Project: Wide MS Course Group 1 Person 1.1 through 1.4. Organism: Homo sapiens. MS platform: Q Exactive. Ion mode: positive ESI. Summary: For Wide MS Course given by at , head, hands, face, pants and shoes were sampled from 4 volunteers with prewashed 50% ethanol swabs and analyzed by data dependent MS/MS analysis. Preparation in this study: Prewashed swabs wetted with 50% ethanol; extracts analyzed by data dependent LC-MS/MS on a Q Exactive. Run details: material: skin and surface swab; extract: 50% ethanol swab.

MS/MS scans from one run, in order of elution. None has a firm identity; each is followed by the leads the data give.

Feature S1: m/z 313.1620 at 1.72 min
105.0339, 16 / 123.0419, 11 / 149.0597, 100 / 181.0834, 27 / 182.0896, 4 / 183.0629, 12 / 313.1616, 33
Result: Ranked ion formulas (unconfirmed): C14H26NaO6+ (72% of fragment height).

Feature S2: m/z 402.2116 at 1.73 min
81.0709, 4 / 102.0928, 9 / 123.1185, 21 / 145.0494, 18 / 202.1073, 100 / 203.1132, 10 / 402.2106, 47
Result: C19H32NO8+; most likely C19H31NO8 as [M+H]+. No structure assigned. This scan alone may not settle the call. (p = 0.85).
Assigned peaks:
402.2106: C19H32NO8+ precursor
202.1073: C9H16NO4+
145.0494: C6H9O4+
81.0709: C6H9+
Structure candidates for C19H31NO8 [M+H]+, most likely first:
CC1(C)CC(OC(=O)CCC(=O)O)CC(C)(C)N1CCOC(=O)CCC(=O)O (in silico): 17%
something else: 83%

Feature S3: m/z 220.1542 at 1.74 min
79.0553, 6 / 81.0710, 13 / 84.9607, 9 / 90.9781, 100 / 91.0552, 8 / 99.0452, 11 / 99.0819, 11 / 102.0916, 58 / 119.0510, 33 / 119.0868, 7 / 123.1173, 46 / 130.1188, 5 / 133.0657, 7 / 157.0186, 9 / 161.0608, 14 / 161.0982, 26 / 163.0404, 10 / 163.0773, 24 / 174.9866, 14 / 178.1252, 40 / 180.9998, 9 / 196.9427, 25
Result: Low-mass fragments fit 102.0916 C5H12NO+.

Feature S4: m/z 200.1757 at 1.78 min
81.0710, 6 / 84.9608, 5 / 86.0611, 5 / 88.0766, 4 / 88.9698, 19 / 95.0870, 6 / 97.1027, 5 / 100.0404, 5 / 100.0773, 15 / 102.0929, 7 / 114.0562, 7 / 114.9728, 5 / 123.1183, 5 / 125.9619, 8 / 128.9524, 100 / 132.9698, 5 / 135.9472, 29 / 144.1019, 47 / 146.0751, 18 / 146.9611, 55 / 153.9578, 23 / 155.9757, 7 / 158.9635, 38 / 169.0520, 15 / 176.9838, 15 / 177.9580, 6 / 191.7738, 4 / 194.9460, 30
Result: Best ion formula, uncertain: C10H22N3O+. Some main peaks are unassigned, so the spectrum may be mixed.

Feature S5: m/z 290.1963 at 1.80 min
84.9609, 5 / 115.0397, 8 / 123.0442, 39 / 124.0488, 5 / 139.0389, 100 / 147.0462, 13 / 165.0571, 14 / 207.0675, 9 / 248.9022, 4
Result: Best ion formula, uncertain: C14H28NO5+. Another ion of the same compound would help confirm this. (p = 0.55).
Assigned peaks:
139.0389: C7H7O3+
123.0442: C7H7O2+
115.0397: C5H7O3+

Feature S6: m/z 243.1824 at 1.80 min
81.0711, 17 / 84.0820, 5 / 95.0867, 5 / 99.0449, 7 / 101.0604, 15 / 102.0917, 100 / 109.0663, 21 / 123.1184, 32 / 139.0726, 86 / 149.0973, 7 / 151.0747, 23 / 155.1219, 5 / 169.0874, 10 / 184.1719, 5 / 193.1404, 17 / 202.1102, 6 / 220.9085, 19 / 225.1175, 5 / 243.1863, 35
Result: Low-mass fragments fit 102.0917 C5H12NO+.

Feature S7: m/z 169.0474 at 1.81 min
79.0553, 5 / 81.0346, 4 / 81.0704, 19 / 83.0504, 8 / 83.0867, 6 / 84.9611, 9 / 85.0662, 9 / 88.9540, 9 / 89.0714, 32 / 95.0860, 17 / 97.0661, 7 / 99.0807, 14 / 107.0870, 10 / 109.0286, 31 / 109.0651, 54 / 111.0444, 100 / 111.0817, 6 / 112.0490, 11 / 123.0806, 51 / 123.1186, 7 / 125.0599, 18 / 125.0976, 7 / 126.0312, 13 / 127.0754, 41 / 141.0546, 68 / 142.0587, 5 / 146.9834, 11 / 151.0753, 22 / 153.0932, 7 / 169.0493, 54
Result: Low-mass fragments fit 89.0714 C3H9N2O+.

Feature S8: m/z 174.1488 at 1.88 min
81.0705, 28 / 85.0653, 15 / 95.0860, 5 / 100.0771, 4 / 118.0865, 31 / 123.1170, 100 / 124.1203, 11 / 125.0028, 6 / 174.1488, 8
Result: The ion is C9H20NO2+.

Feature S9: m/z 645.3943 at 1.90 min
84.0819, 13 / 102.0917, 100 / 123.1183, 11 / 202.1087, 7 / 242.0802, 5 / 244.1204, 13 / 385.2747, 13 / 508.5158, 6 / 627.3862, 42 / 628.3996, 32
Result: Precursor loses H2O to 627.3862. Low-mass fragments fit 102.0917 C5H12NO+.

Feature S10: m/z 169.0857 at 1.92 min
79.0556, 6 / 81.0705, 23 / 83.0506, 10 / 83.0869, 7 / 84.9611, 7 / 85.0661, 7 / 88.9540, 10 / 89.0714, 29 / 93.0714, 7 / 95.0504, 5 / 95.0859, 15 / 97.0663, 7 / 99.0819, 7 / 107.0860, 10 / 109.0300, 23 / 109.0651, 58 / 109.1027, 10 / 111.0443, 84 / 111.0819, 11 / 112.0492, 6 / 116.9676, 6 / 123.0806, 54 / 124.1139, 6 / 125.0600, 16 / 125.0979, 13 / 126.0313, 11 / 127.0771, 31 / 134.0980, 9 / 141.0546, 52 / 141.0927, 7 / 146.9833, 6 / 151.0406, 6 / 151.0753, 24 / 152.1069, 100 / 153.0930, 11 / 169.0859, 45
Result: C9H13O3+; most likely C9H12O3 as [M+H]+. No structure assigned. (p = 0.79).
Assigned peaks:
169.0859: C9H13O3+ precursor
151.0753: C9H11O2+ (loss of H2O)
141.0546: C7H9O3+ (loss of C2H4)
126.0313: C6H6O3+•
125.0600: C7H9O2+ (loss of C2H4O)
123.0806: C8H11O+ (loss of CH2O2)
111.0443: C6H7O2+ (loss of C3H6O)
109.0651: C7H9O+ (loss of C2H4O2)
107.0860: C8H11+ (loss of CH2O3)
95.0859: C7H11+ (loss of C2H2O3)
95.0504: C6H7O+ (loss of C3H6O2)
81.0705: C6H9+ (loss of C3H4O3)
Structure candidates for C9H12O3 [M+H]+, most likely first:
methylhexahydrophthalic anhydride, CC12CCCCC1C(=O)OC2=O: 14%
2-(3-oxobutyl)cyclopentane-1,3-dione, CC(=O)CCC1C(=O)CCC1=O: 7%
Salinilactone E, CC(C)C(=O)C12CC1COC2=O: 5%
something else: 74%

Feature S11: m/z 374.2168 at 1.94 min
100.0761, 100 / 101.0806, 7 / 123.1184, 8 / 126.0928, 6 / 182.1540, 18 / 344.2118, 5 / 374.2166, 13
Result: Low-mass fragments fit 100.0761 C5H10NO+. Ranked ion formulas (unconfirmed): C18H32NO7+ (46% of fragment height).

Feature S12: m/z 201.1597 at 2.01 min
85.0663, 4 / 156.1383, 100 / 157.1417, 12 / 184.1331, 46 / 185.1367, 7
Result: C10H21N2O2+; most likely C10H20N2O2 as [M+H]+. No structure assigned. (p = 0.75).
Assigned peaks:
184.1331: C10H18NO2+ (loss of NH3)
156.1383: C9H18NO+ (loss of CH3NO)
Structure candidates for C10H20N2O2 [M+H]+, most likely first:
3-methyl-2-(pentanoylamino)butanamide, CCCCC(=O)NC(C(N)=O)C(C)C: 7%
2-(2,2-dimethylpropanoylamino)-3-methylbutanamide, CC(C)C(NC(=O)C(C)(C)C)C(N)=O: 7%
3-methyl-2-(3-methylbutanoylamino)butanamide, CC(C)CC(=O)NC(C(N)=O)C(C)C: 4%
something else: 82%

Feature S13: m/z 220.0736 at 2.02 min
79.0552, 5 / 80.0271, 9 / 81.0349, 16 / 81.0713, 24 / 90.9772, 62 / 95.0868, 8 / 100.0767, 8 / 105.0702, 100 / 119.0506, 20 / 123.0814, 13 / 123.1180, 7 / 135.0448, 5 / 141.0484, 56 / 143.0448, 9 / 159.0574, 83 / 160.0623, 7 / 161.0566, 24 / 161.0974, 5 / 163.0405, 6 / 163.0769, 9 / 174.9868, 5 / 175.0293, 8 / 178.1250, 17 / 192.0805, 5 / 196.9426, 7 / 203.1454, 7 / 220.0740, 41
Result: Low-mass fragments fit 123.0814 C8H11O+, 105.0702 C8H9+.

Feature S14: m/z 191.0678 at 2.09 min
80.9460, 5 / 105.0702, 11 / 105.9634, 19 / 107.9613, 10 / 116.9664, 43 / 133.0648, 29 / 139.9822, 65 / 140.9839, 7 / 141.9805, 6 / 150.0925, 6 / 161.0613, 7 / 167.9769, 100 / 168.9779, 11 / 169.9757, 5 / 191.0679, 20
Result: The ion is C9H12NaO3+. Another ion of the same compound would help confirm this. Some main peaks are unassigned, so the spectrum may be mixed.

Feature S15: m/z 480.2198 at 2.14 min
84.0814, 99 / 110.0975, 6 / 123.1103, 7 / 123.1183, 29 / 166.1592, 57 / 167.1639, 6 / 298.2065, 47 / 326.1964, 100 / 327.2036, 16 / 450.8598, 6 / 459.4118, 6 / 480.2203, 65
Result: Low-mass fragments fit 166.1592 C11H20N+, 84.0814 C5H10N+.

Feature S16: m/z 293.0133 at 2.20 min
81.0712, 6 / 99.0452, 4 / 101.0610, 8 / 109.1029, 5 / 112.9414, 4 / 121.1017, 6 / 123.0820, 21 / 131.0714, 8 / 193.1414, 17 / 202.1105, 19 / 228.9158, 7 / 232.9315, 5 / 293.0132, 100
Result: The ion is C9H10N4NaO2S2+. Another ion of the same compound would help confirm this.
